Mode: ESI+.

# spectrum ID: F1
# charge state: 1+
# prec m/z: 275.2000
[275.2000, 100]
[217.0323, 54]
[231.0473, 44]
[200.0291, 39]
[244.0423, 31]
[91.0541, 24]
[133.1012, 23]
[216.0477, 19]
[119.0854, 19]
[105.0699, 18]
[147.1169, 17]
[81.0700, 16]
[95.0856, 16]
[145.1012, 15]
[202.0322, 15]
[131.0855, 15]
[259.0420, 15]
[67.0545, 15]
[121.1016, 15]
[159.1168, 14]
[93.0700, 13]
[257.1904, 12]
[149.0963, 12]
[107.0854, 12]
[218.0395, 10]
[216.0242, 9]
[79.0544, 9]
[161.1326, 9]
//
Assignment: The ion is C18H27O2+. tR 3.7 min.
Fragment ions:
- 275.2000 C18H27O2+ (precursor)
- 257.1904 C18H25O+ (loss of H2O)
- 161.1326 C12H17+ (loss of C6H10O2)
- 159.1168 C12H15+ (loss of C6H12O2)
- 149.0963 C10H13O+ (loss of C8H14O)
- 147.1169 C11H15+ (loss of C7H12O2)
- 145.1012 C11H13+ (loss of C7H14O2)
- 133.1012 C10H13+ (loss of C8H14O2)
- 131.0855 C10H11+ (loss of C8H16O2)
- 121.1016 C9H13+ (loss of C9H14O2)
- 119.0854 C9H11+ (loss of C9H16O2)
- 107.0854 C8H11+ (loss of C10H16O2)
- 105.0699 C8H9+ (loss of C10H18O2)
- 95.0856 C7H11+ (loss of C11H16O2)
- 93.0700 C7H9+ (loss of C11H18O2)
- 91.0541 C7H7+ (loss of C11H20O2)
- 81.0700 C6H9+ (loss of C12H18O2)
- 79.0544 C6H7+ (loss of C12H20O2)
- 67.0545 C5H7+

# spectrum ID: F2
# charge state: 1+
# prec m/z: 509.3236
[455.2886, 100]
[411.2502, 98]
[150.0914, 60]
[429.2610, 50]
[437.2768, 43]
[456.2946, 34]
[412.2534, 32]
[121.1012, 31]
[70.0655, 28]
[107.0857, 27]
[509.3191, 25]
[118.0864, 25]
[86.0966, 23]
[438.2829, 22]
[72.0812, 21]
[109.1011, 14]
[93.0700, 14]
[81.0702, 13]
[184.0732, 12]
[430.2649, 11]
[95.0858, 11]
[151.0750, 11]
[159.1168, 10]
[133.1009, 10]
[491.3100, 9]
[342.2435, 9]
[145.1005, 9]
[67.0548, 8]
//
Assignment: Tentative composition C27H45N2O7+. This scan alone may not settle the call. tR 3.7 min.
Fragment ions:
- 509.3191 C27H45N2O7+ (precursor)
- 491.3100 C27H43N2O6+ (loss of H2O)
- 455.2886 C27H39N2O4+ (loss of 3 H2O)
- 438.2829 C24H40NO6+ (loss of C3H5NO)
- 342.2435 C22H32NO2+ (loss of C5H13NO5)
- 159.1168 C12H15+
- 151.0750 C9H11O2+
- 150.0914 C9H12NO+
- 145.1005 C11H13+
- 133.1009 C10H13+
- 121.1012 C9H13+
- 118.0864 C5H12NO2+
- 109.1011 C8H13+
- 107.0857 C8H11+
- 95.0858 C7H11+
- 93.0700 C7H9+
- 86.0966 C5H12N+
- 81.0702 C6H9+
- 72.0812 C4H10N+
- 70.0655 C4H8N+
- 67.0548 C5H7+

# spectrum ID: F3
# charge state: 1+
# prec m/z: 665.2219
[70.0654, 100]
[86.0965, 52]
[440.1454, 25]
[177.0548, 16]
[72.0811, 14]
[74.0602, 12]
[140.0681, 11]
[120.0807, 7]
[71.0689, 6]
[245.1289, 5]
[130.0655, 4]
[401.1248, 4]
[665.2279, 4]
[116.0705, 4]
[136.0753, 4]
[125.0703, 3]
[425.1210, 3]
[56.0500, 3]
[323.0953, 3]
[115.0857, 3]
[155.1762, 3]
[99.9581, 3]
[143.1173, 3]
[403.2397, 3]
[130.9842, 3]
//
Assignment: Fragments with one fitting formula: 86.0965 C5H12N+, 74.0602 C3H8NO+, 72.0811 C4H10N+, 70.0654 C4H8N+. Possible markers: 86.0965 (leucine or isoleucine immonium), 70.0654 (proline immonium). tR 3.7 min.

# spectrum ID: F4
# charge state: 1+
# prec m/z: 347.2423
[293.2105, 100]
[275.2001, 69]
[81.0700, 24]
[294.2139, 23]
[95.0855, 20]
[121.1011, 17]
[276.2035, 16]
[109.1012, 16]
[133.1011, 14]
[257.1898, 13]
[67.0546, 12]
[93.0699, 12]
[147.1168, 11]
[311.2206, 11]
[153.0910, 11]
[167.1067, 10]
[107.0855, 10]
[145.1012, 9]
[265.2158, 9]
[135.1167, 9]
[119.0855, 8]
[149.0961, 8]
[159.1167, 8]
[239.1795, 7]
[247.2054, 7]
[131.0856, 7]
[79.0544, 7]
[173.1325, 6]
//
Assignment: Likely formula C18H34O6 ([M+H]+, ion C18H35O6+). Class: Fatty Acyls. tR 3.7 min.
Fragment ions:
- 311.2206 C18H31O4+ (loss of 2 H2O)
- 293.2105 C18H29O3+ (loss of 3 H2O)
- 275.2001 C18H27O2+ (loss of H8O4)
- 265.2158 C17H29O2+ (loss of CH6O4)
- 257.1898 C18H25O+ (loss of H10O5)
- 247.2054 C17H27O+ (loss of CH8O5)
- 173.1325 C13H17+ (loss of C5H18O6)
- 167.1067 C10H15O2+ (loss of C8H20O4)
- 159.1167 C12H15+ (loss of C6H20O6)
- 153.0910 C9H13O2+ (loss of C9H22O4)
- 149.0961 C10H13O+ (loss of C8H22O5)
- 147.1168 C11H15+
- 145.1012 C11H13+
- 135.1167 C10H15+
- 133.1011 C10H13+
- 131.0856 C10H11+
- 121.1011 C9H13+
- 119.0855 C9H11+
- 109.1012 C8H13+
- 107.0855 C8H11+
- 95.0855 C7H11+
- 93.0699 C7H9+
- 81.0700 C6H9+
- 79.0544 C6H7+
- 67.0546 C5H7+
Chance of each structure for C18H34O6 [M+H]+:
- Phloionic acid, O=C(O)CCCCCCCC(O)C(O)CCCCCCCC(=O)O (0.30)
- not listed (0.70)

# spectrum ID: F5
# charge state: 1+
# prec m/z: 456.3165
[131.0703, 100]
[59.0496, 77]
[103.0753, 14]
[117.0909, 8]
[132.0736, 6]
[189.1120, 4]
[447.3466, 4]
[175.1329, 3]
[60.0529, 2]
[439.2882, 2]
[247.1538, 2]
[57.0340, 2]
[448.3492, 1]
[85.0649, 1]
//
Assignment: Likely formula C21H42O9 ([M+NH4]+, ion C21H46NO9+). This scan alone may not settle the call. tR 3.7 min.
Fragment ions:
- 189.1120 C9H17O4+
- 131.0703 C6H11O3+
- 117.0909 C6H13O2+
- 103.0753 C5H11O2+
- 59.0496 C3H7O+
Chance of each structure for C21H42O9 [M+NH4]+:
- CC(O)COC(C)COC(C)COC(C)COC(C)COC(C)COC(C)C(=O)O (in silico) (0.14)
- CC(O)COC(C)COC(C)COC(C)COC(C)COC(C)COCCC(=O)O (0.04)
- not listed (0.82)

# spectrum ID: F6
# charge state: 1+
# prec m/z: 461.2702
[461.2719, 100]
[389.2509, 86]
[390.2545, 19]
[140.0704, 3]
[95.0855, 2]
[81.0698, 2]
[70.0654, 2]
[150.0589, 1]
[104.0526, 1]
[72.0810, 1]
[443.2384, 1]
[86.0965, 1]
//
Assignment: Tentatively CCCCCCOCCOCCOCCOCCOCCOCCOCCC(=O)O or a related isomer (C21H42O9, [M+Na]+). Class: Carboxylic acids and derivatives. tR 3.7 min.
Chance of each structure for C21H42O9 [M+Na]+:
- CCCCCCOCCOCCOCCOCCOCCOCCOCCC(=O)O (0.38)
- CC(O)COC(C)COC(C)COC(C)COC(C)COC(C)COCCC(=O)O (0.17)
- CC(O)COC(C)COC(C)COC(C)COC(C)COC(C)COC(C)C(=O)O (in silico) (0.03)
- not listed (0.42)

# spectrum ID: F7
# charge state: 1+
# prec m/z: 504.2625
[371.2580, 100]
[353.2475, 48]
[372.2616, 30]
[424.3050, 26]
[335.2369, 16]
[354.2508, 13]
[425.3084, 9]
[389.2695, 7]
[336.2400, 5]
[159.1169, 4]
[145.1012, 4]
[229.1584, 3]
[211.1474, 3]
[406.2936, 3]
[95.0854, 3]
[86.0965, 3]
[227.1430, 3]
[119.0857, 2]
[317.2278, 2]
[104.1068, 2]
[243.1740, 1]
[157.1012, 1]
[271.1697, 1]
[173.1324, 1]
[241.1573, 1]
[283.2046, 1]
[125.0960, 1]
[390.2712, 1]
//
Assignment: Tentative composition C24H42NO8S+. tR 3.7 min.

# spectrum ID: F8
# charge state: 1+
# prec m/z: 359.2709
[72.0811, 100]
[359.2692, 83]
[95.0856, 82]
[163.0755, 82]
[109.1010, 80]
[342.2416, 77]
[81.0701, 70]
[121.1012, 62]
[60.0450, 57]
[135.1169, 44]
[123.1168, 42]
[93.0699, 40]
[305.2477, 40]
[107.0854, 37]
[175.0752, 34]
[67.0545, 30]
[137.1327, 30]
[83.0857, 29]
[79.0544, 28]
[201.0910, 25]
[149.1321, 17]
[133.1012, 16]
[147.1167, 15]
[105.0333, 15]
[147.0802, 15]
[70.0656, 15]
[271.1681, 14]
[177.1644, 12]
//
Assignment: Tentative composition C22H35N2O2+. tR 3.7 min.
Fragment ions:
- 359.2692 C22H35N2O2+ (precursor)
- 342.2416 C22H32NO2+ (loss of NH3)
- 305.2477 C20H33O2+ (loss of C2H2N2)
- 271.1681 C18H23O2+ (loss of C4H12N2)
- 201.0910 C13H13O2+ (loss of C9H22N2)
- 177.1644 C13H21+ (loss of C9H14N2O2)
- 175.0752 C11H11O2+ (loss of C11H24N2)
- 163.0755 C10H11O2+ (loss of C12H24N2)
- 149.1321 C11H17+
- 147.1167 C11H15+
- 147.0802 C10H11O+
- 137.1327 C10H17+
- 135.1169 C10H15+
- 133.1012 C10H13+
- 123.1168 C9H15+
- 121.1012 C9H13+
- 109.1010 C8H13+
- 107.0854 C8H11+
- 105.0333 C7H5O+
- 95.0856 C7H11+
- 93.0699 C7H9+
- 83.0857 C6H11+
- 81.0701 C6H9+
- 79.0544 C6H7+
- 72.0811 C4H10N+
- 70.0656 C4H8N+
- 67.0545 C5H7+
- 60.0450 C2H6NO+

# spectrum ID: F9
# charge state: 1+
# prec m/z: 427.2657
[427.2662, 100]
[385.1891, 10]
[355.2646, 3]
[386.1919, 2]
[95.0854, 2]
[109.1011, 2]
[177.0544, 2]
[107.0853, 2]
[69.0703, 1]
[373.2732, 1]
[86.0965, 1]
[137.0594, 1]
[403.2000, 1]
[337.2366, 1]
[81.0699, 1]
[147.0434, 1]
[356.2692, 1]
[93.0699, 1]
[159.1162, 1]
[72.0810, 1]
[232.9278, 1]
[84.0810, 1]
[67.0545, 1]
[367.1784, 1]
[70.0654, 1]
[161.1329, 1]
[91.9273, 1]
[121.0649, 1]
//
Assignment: Fragments with one fitting formula: 161.1329 C12H17+, 109.1011 C8H13+, 107.0853 C8H11+, 95.0854 C7H11+, 93.0699 C7H9+, 86.0965 C5H12N+, 84.0810 C5H10N+, 81.0699 C6H9+, 72.0810 C4H10N+, 70.0654 C4H8N+, 69.0703 C5H9+, 67.0545 C5H7+. tR 3.7 min.

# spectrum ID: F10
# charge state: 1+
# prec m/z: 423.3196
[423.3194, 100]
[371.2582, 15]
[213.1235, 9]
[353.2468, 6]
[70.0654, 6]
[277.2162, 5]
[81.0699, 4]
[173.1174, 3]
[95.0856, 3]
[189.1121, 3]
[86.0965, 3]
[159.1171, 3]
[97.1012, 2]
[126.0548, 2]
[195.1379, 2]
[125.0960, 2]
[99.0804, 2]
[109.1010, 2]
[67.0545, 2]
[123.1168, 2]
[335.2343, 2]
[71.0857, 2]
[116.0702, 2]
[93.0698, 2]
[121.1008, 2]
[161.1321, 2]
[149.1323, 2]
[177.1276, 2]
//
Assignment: Formula candidates: C24H43N2O4+, score 0.22. Fragments with one fitting formula: 161.1321 C12H17+, 159.1171 C12H15+, 149.1323 C11H17+, 123.1168 C9H15+, 121.1008 C9H13+, 116.0702 C5H10NO2+, 109.1010 C8H13+, 97.1012 C7H13+, 95.0856 C7H11+, 93.0698 C7H9+, 86.0965 C5H12N+, 81.0699 C6H9+, 71.0857 C5H11+, 70.0654 C4H8N+, 67.0545 C5H7+. Possible markers: 86.0965 (leucine or isoleucine immonium), 70.0654 (proline immonium). tR 3.7 min.

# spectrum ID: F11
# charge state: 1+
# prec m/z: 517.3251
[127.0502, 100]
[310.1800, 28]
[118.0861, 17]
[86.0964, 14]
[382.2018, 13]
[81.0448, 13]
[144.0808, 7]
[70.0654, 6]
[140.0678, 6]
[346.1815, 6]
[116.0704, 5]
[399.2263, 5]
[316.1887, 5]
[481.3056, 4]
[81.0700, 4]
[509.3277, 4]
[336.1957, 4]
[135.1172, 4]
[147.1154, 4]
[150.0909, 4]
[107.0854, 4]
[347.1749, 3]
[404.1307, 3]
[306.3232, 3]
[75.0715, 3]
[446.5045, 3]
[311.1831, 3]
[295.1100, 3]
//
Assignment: Fragments with one fitting formula: 144.0808 C10H10N+, 118.0861 C5H12NO2+, 116.0704 C5H10NO2+, 86.0964 C5H12N+, 81.0448 C4H5N2+, 70.0654 C4H8N+. tR 3.7 min.

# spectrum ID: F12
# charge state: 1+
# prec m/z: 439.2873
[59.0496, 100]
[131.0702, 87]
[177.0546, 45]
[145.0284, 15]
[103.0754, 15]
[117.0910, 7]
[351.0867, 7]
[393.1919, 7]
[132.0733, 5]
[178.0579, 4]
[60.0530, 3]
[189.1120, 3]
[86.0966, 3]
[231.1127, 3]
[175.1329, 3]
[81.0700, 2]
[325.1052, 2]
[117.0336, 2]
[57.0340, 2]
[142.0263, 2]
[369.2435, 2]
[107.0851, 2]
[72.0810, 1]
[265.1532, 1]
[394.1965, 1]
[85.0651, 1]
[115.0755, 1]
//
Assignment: Likely formula C21H42O9 ([M+H]+, ion C21H43O9+). Class: Organooxygen compounds. tR 3.7 min.
Fragment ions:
- 177.0546 C10H9O3+
- 145.0284 C9H5O2+
- 131.0702 C6H11O3+
- 117.0910 C6H13O2+
- 103.0754 C5H11O2+
- 59.0496 C3H7O+
Chance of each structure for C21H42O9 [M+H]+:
- CC(O)COC(C)COC(C)COC(C)COC(C)COC(C)COC(C)C(=O)O (in silico) (0.15)
- CC(O)COC(C)COC(C)COC(C)COC(C)COC(C)COCCC(=O)O (0.09)
- not listed (0.76)

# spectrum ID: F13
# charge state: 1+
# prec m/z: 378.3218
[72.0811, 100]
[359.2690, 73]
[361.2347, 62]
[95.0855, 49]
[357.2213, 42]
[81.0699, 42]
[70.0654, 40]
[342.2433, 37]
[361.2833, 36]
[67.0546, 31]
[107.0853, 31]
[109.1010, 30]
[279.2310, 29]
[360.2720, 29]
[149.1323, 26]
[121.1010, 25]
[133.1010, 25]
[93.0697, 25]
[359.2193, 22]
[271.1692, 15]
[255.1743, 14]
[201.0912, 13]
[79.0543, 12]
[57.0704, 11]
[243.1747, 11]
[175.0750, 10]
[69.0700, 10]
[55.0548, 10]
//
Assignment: Tentative composition C20H44NO5+. This scan alone may not settle the call. tR 3.8 min.
Fragment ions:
- 279.2310 C18H31O2+ (loss of C2H13NO3)
- 149.1323 C11H17+
- 133.1010 C10H13+
- 121.1010 C9H13+
- 109.1010 C8H13+
- 107.0853 C8H11+
- 95.0855 C7H11+
- 93.0697 C7H9+
- 81.0699 C6H9+
- 79.0543 C6H7+
- 69.0700 C5H9+
- 67.0546 C5H7+
- 57.0704 C4H9+
- 55.0548 C4H7+

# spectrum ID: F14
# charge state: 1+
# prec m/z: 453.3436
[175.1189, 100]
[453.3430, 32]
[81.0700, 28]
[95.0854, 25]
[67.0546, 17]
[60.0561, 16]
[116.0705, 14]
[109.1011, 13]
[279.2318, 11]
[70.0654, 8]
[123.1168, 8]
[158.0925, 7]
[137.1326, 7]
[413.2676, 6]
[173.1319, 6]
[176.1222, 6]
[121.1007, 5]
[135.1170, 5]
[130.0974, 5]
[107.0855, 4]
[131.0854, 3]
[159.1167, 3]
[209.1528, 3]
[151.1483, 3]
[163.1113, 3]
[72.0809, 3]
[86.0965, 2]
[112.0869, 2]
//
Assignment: Formula candidates: C24H45N4O4+, score 0.11. Fragments with one fitting formula: 137.1326 C10H17+, 135.1170 C10H15+, 123.1168 C9H15+, 116.0705 C5H10NO2+, 109.1011 C8H13+, 95.0854 C7H11+, 81.0700 C6H9+, 70.0654 C4H8N+, 67.0546 C5H7+. tR 3.8 min.

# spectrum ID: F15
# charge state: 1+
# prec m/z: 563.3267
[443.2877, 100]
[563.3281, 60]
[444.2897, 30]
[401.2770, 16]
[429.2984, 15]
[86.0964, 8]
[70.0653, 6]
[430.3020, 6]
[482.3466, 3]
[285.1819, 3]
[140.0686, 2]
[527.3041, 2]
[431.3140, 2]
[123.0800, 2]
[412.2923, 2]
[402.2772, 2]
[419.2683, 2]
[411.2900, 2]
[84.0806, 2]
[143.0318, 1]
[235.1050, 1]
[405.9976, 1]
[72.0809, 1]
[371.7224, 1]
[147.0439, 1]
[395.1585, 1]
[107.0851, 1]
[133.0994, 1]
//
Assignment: Neutral losses: C6H10O5 to 401.2770. Fragments with one fitting formula: 86.0964 C5H12N+, 70.0653 C4H8N+. tR 3.8 min.

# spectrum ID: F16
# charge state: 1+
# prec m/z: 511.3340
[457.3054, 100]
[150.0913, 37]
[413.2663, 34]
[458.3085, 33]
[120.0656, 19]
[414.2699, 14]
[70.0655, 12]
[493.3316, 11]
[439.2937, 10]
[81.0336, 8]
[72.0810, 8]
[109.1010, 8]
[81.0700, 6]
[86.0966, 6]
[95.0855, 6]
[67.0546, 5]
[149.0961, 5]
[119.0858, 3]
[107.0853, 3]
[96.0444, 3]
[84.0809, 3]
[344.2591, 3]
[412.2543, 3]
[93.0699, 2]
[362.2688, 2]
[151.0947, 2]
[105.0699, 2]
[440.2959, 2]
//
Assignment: Likely formula C27H46N2O7 ([M+H]+, ion C27H47N2O7+). tR 3.8 min.
Fragment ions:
- 457.3054 C27H41N2O4+ (loss of 3 H2O)
- 439.2937 C27H39N2O3+ (loss of H8O4)
- 150.0913 C9H12NO+
- 149.0961 C10H13O+
- 109.1010 C8H13+
- 95.0855 C7H11+
- 86.0966 C5H12N+
- 81.0700 C6H9+
- 81.0336 C5H5O+
- 72.0810 C4H10N+
- 70.0655 C4H8N+
- 67.0546 C5H7+

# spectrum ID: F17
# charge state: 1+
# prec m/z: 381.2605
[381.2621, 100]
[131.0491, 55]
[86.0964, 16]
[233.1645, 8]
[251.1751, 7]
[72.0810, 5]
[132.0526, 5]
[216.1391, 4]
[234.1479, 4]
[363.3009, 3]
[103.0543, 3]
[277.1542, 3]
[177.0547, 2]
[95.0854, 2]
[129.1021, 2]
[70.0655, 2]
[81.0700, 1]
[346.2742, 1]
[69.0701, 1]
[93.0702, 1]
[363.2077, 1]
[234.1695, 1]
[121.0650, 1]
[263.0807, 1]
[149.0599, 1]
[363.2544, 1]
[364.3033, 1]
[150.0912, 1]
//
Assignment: Fragments with one fitting formula: 103.0543 C8H7+, 86.0964 C5H12N+, 72.0810 C4H10N+. Possible markers: 86.0964 (leucine or isoleucine immonium). tR 3.8 min.

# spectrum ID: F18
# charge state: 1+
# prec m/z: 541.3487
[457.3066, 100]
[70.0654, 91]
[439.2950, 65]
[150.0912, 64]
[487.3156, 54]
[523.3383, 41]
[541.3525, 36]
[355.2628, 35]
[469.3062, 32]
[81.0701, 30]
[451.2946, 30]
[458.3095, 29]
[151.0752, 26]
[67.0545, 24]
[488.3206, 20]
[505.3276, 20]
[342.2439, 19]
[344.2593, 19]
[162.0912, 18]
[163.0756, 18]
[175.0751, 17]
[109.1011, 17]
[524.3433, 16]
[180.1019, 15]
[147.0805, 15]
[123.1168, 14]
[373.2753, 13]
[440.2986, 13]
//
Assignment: Formula candidates: C28H49N2O8+, score 0.87. The first would be C28H48N2O8 as [M+H]+. If C28H49N2O8+: fragments: 523.3383 C28H47N2O7+, 505.3276 C28H45N2O6+, 487.3156 C28H43N2O5+, 469.3062 C28H41N2O4+, 457.3066 C27H41N2O4+, 451.2946 C28H39N2O3+, 439.2950 C27H39N2O3+, 373.2753 C24H37O3+, 344.2593 C22H34NO2+, 180.1019 C10H14NO2+, 175.0751 C11H11O2+, 163.0756 C10H11O2+, 162.0912 C10H12NO+, 151.0752 C9H11O2+, 150.0912 C9H12NO+, 147.0805 C10H11O+, 123.1168 C9H15+, 109.1011 C8H13+, 81.0701 C6H9+, 70.0654 C4H8N+, 67.0545 C5H7+. Neutral losses: H2O to 523.3383, 2 H2O to 505.3276, 3 H2O to 487.3156. tR 3.8 min.

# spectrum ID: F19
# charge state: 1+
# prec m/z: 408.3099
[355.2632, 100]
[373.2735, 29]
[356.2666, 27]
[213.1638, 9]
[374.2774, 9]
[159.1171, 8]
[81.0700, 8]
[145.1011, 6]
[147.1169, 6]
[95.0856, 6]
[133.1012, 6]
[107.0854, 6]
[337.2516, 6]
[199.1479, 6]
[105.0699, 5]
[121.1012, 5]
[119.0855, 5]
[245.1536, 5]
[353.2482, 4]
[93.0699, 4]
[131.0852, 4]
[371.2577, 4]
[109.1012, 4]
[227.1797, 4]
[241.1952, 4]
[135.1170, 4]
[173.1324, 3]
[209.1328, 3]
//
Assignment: Tentatively 7alpha-hydroxy-3-oxo-5beta-cholan-24-oate, CC(CCC(=O)O)C1CCC2C3C(O)CC4CC(=O)CCC4(C)C3CCC12C or a related isomer (C24H38O4, [M+NH4]+). Class: Steroids and steroid derivatives. tR 3.8 min.
Fragment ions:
- 373.2735 C24H37O3+ (loss of H2O + NH3)
- 355.2632 C24H35O2+ (loss of 2 H2O + NH3)
- 337.2516 C24H33O+ (loss of H9NO3)
- 213.1638 C16H21+ (loss of C8H21NO4)
- 199.1479 C15H19+
- 159.1171 C12H15+
- 147.1169 C11H15+
- 145.1011 C11H13+
- 133.1012 C10H13+
- 121.1012 C9H13+
- 119.0855 C9H11+
- 107.0854 C8H11+
- 105.0699 C8H9+
- 95.0856 C7H11+
- 93.0699 C7H9+
- 81.0700 C6H9+
Chance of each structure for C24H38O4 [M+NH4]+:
- Apocholic acid, CC(CCC(=O)O)C1CCC2=C3CCC4CC(O)CCC4(C)C3CC(O)C21C (0.30)
- 7alpha-hydroxy-3-oxo-5beta-cholan-24-oate, CC(CCC(=O)O)C1CCC2C3C(O)CC4CC(=O)CCC4(C)C3CCC12C (0.12)
- not listed (0.58)

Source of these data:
Sample origin: Mus musculus
Mass spectrometer: Q Exactive
Preparation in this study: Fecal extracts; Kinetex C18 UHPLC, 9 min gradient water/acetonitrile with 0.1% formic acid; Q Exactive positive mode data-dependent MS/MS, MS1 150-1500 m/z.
Strain: C57BL/6N
Method: C18 UHPLC, Q Exactive, positive mode
Material: feces
Title: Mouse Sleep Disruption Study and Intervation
